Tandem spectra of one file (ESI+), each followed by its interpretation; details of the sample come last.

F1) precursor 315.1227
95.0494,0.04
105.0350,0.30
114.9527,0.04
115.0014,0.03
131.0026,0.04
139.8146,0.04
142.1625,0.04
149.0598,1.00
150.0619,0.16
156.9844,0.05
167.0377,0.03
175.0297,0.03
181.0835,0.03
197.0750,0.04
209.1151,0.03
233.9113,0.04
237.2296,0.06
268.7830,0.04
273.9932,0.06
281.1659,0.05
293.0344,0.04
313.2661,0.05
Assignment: [M+H]+ of C18H18O5; a weak lead is Diethylene glycol dibenzoate, O=C(OCCOCCOC(=O)c1ccccc1)c1ccccc1 or something close to it. This scan alone may not settle the call. Confidence 0.69. Eluted at 6.6 min.
Assigned peaks: 149.0598 C9H9O2+; 105.0350 C7H5O+; 95.0494 C6H7O+
Possible structures for C18H18O5 [M+H]+ (probability): Diethylene glycol dibenzoate, O=C(OCCOCCOC(=O)c1ccccc1)c1ccccc1: 39%; not listed: 61%

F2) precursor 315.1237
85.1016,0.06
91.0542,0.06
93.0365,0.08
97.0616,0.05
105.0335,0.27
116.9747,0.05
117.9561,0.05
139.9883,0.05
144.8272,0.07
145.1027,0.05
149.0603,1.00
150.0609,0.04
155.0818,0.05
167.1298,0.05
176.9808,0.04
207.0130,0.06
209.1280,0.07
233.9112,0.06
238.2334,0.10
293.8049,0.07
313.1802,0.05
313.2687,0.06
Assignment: [M+H]+ of C18H18O5, probably Diethylene glycol dibenzoate, O=C(OCCOCCOC(=O)c1ccccc1)c1ccccc1. Confidence 0.79. Eluted at 6.7 min.
Assigned peaks: 149.0603 C9H9O2+; 145.1027 C11H13+; 105.0335 C7H5O+ benzoyl; 91.0542 C7H7+; 85.1016 C6H13+
Possible structures for C18H18O5 [M+H]+ (probability): Diethylene glycol dibenzoate, O=C(OCCOCCOC(=O)c1ccccc1)c1ccccc1: 79%; not listed: 21%

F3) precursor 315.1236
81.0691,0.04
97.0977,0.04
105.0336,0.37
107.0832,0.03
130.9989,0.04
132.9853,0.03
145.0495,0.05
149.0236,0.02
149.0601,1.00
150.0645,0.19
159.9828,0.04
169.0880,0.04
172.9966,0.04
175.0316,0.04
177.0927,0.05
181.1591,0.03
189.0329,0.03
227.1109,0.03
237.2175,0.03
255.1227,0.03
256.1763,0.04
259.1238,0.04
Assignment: Ion formula C18H19O5+; adduct and structure open. This scan alone may not settle the call. Confidence 0.92. Eluted at 6.7 min.
Assigned peaks: 177.0927 C11H13O2+; 149.0601 C9H9O2+; 145.0495 C6H9O4+; 105.0336 C7H5O+; 81.0691 C6H9+
Possible structures for C18H18O5 [M+H]+ (probability): Diethylene glycol dibenzoate, O=C(OCCOCCOC(=O)c1ccccc1)c1ccccc1: 35%; not listed: 65%

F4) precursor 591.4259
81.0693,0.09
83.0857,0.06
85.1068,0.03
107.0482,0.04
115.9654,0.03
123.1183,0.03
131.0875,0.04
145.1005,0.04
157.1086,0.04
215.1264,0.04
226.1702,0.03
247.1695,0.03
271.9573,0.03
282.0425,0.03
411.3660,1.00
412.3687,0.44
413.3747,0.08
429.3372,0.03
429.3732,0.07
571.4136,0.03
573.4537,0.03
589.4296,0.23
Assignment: C35H59O7+; most likely C35H58O7 as [M+H]+. No structure assigned. Confidence 0.90. Eluted at 6.7 min.
Assigned peaks: 429.3732 C29H49O2+; 411.3660 C29H47O+; 107.0482 C7H7O+; 83.0857 C6H11+; 81.0693 C6H9+
Possible structures for C35H58O7 [M+H]+ (probability): CCC(CCC(C)C1CCC2C3C(=O)C=C4CC(OC5OC(CO)C(O)C(O)C5O)CCC4(C)C3CCC12C)C(C)C: 47%; not listed: 53%

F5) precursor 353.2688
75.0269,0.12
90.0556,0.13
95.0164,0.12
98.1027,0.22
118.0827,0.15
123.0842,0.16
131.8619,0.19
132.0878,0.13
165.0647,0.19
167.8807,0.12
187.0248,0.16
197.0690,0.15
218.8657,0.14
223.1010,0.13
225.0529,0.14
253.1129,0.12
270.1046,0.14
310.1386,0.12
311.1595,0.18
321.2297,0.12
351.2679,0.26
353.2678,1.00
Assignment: Ion formula C19H38NaO4+; adduct and structure open. Another ion of the same compound would help confirm this. Much of the strong signal is not assigned to this ion. Eluted at 6.7 min.

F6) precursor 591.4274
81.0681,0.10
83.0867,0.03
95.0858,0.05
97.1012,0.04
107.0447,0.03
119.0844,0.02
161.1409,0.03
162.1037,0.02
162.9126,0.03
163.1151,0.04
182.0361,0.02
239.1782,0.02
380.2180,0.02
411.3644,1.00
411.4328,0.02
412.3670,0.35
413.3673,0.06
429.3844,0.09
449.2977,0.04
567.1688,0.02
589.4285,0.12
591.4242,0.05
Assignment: C35H59O7+; most likely C35H58O7 as [M+H]+. No structure assigned. Confidence 0.88. Eluted at 6.7 min.
Assigned peaks: 591.4242 precursor; 411.3644 C29H47O+; 95.0858 C7H11+
Possible structures for C35H58O7 [M+H]+ (probability): CCC(CCC(C)C1CCC2C3C(=O)C=C4CC(OC5OC(CO)C(O)C(O)C5O)CCC4(C)C3CCC12C)C(C)C: 47%; not listed: 53%

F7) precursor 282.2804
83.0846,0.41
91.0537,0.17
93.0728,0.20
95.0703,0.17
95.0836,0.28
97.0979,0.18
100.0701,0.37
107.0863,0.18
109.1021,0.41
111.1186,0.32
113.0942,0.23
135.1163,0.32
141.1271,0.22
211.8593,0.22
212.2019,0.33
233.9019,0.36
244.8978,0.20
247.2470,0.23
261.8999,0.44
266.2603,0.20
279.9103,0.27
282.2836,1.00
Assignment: Low-mass fragments fit 109.1021 C8H13+, 83.0846 C6H11+. No confident formula. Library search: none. Eluted at 6.8 min.

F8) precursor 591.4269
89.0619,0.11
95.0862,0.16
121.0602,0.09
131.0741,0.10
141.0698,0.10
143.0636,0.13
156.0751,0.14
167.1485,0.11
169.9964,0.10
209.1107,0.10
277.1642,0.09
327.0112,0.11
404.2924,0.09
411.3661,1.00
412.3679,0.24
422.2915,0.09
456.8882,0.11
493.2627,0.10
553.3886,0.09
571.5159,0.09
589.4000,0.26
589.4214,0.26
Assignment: Best ion formula, uncertain: C35H59O7+. Eluted at 6.8 min.

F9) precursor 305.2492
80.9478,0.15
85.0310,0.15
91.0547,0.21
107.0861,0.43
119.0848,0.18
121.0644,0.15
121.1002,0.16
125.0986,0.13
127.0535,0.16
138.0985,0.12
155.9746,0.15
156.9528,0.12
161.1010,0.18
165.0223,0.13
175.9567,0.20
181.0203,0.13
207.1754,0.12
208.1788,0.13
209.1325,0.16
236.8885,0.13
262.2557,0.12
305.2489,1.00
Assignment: Ion formula C20H33O2+; adduct and structure open. Eluted at 6.8 min.

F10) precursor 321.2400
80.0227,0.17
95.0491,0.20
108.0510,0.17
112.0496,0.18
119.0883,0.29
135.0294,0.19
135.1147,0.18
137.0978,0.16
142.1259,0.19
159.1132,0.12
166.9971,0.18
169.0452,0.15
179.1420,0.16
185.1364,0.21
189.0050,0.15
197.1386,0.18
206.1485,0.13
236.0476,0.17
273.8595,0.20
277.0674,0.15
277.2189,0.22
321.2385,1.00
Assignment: Low-mass fragments fit 112.0496 C4H6N3O+. No confident formula. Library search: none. Eluted at 6.8 min.

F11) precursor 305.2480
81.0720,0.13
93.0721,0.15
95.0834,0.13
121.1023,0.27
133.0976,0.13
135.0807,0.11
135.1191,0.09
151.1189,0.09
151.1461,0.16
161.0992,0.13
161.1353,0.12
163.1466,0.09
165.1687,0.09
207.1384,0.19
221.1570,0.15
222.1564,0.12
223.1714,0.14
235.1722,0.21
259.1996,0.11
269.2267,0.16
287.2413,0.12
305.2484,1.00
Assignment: Ion formula C20H33O2+; adduct and structure open. Eluted at 6.8 min.

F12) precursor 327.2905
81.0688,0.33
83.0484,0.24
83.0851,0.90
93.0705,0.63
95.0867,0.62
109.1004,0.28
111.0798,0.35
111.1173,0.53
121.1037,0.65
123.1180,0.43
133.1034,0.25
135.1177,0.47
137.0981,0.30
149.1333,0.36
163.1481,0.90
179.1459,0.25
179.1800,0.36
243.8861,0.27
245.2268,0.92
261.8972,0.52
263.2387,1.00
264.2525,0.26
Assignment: A weak lead: FA 18:1;O ethyl ester, C20H38O3, [M+H]+. Confidence 0.54. Eluted at 6.8 min.
Assigned peaks: 263.2387 C18H31O+ (loss of C2H8O2); 245.2268 C18H29+ (loss of C2H10O3); 179.1800 C13H23+; 163.1481 C12H19+; 149.1333 C11H17+; 135.1177 C10H15+; 123.1180 C9H15+; 111.1173 C8H15+; 111.0798 C7H11O+; 109.1004 C8H13+; 95.0867 C7H11+; 93.0705 C7H9+; 83.0851 C6H11+; 83.0484 C5H7O+

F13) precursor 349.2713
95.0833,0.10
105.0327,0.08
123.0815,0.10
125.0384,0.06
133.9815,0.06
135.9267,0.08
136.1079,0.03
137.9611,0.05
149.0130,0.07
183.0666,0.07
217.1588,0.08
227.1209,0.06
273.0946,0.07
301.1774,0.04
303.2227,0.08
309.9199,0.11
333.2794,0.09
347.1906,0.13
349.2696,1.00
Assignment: Best ion formula, uncertain: C20H38NaO3+. Another ion of the same compound would help confirm this. Eluted at 6.8 min.

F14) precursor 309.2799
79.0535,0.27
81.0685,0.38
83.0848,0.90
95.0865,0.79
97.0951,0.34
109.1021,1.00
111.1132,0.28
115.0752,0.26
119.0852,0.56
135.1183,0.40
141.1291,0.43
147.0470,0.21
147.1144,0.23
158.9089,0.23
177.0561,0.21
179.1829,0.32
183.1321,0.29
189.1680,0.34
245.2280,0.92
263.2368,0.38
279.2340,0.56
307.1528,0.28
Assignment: C20H37O2+; most likely C20H36O2 as [M+H]+. No structure assigned. Confidence 0.74. Eluted at 6.8 min.
Assigned peaks: 279.2340 C18H31O2+ (loss of C2H6); 263.2368 C18H31O+ (loss of C2H6O); 245.2280 C18H29+ (loss of C2H8O2); 141.1291 C9H17O+; 135.1183 C10H15+; 119.0852 C9H11+; 115.0752 C6H11O2+; 109.1021 C8H13+; 95.0865 C7H11+; 83.0848 C6H11+; 79.0535 C6H7+

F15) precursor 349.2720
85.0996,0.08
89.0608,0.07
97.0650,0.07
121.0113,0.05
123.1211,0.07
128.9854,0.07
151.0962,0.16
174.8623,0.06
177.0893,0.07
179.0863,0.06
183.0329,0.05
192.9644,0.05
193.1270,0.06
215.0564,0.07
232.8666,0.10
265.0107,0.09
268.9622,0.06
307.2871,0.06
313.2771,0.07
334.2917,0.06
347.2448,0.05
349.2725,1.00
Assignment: Best ion formula, uncertain: C20H38NaO3+. Another ion of the same compound would help confirm this. Eluted at 6.8 min.

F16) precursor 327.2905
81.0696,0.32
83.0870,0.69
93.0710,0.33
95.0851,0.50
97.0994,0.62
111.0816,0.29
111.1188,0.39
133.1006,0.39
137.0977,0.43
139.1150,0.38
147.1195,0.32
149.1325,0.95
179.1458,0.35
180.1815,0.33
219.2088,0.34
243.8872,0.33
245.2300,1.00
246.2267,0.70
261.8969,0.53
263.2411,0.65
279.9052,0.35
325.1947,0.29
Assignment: Best ion formula, uncertain: C20H39O3+. Much of the strong signal is not assigned to this ion. Eluted at 6.8 min.

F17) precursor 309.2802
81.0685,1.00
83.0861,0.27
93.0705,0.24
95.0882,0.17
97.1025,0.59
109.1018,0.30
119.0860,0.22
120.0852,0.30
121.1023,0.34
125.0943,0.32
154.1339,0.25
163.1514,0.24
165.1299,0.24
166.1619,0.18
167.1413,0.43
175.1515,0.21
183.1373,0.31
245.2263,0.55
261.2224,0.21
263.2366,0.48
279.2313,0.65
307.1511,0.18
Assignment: Ion formula C20H37O2+; adduct and structure open. Eluted at 6.8 min.

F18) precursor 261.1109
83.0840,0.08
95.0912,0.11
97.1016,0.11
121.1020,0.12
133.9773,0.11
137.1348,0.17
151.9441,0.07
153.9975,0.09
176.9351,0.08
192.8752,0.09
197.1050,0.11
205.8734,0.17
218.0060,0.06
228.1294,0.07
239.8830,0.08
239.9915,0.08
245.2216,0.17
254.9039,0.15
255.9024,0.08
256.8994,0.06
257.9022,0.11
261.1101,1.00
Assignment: Best ion formula, uncertain: C13H18NaO4+. This scan alone may not settle the call. Eluted at 6.9 min.

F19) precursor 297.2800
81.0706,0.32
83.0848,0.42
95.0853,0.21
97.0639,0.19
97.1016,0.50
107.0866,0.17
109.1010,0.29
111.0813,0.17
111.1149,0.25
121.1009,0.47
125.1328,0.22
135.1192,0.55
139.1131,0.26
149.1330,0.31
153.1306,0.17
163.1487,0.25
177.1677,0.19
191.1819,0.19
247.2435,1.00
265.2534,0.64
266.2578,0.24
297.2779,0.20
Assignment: C19H37O2+; most likely C19H36O2 as [M+H]+. No structure assigned. Confidence 0.83. Eluted at 6.9 min.
Assigned peaks: 297.2779 precursor; 265.2534 C18H33O+ (loss of CH4O); 247.2435 C18H31+ (loss of CH6O2); 163.1487 C12H19+; 149.1330 C11H17+; 139.1131 C9H15O+; 125.1328 C9H17+; 121.1009 C9H13+; 111.0813 C7H11O+; 109.1010 C8H13+; 107.0866 C8H11+; 97.1016 C7H13+; 97.0639 C6H9O+; 95.0853 C7H11+; 83.0848 C6H11+; 81.0706 C6H9+

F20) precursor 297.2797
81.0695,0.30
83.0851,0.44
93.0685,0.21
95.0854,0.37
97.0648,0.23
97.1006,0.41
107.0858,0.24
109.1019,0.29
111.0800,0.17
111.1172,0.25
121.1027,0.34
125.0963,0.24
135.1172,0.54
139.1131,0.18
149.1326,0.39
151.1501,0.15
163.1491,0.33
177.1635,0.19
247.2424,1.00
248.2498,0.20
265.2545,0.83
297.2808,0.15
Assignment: C19H37O2+; most likely C19H36O2 as [M+H]+. No structure assigned. Confidence 0.84. Eluted at 6.9 min.
Assigned peaks: 297.2808 precursor; 265.2545 C18H33O+ (loss of CH4O); 247.2424 C18H31+ (loss of CH6O2); 163.1491 C12H19+; 149.1326 C11H17+; 139.1131 C9H15O+; 135.1172 C10H15+; 125.0963 C8H13O+; 121.1027 C9H13+; 111.1172 C8H15+; 111.0800 C7H11O+; 109.1019 C8H13+; 107.0858 C8H11+; 97.1006 C7H13+; 97.0648 C6H9O+; 95.0854 C7H11+; 83.0851 C6H11+; 81.0695 C6H9+

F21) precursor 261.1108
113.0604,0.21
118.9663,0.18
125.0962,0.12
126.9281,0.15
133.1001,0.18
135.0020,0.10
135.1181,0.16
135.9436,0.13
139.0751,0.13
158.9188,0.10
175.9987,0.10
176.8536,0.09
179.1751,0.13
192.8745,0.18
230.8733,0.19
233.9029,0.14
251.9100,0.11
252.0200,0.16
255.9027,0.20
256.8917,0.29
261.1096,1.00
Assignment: Best ion formula, uncertain: C13H18NaO4+. This scan alone may not settle the call. Eluted at 7.0 min.

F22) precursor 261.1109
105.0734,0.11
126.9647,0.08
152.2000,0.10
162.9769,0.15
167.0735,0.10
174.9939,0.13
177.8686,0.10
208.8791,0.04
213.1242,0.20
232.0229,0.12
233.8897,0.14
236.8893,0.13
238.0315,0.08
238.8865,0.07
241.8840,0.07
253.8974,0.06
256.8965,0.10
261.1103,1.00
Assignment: Best ion formula, uncertain: C13H18NaO4+. This scan alone may not settle the call. Eluted at 7.0 min.

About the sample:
Source: Homo sapiens
Instrument: maXis
Preparation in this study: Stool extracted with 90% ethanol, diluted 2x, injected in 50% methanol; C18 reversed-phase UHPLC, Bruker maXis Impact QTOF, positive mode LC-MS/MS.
Treatment: antibiotic use: Never
Extract: 90% ethanol
Cesarean delivery: No
Clinical group: rotavirus vaccine responder
Material: stool
Study: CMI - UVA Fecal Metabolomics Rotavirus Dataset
